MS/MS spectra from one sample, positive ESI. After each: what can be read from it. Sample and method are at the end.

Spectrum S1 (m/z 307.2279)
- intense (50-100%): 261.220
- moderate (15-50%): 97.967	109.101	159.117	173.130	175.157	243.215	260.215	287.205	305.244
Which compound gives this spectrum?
Ion formula probably C19H31O3+. Elutes at 5.7 min.

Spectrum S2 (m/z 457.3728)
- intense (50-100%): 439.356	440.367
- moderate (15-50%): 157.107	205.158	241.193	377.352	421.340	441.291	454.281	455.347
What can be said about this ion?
Ion formula probably C30H49O3+. This scan alone may not settle the call. Elutes at 6.3 min.

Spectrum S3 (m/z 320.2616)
- intense (50-100%): 303.232 [C20H31O2+ (NH3 lost)]
- moderate (15-50%): 193.122 [C12H17O2+ (C8H17N lost)]	201.163 [C15H21+ (C5H13NO2 lost)]	257.203	257.226 [C19H29+ (CH5NO2 lost)]	275.238 [C19H31O+ (CH3NO lost)]	303.195	303.282	304.231
- faint (0-15%): 83.088
What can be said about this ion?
Ion formula probably C20H34NO2+. This scan alone may not settle the call. Estimated probability 0.82. Elutes at 6.3 min.

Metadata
Organism: Homo sapiens
Mass spectrometer: maXis
Preparation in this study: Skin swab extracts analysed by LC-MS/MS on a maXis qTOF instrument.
Sample metadata: material: skin swab extract
Project: skin swabs
Tags: skin swabs, lesions
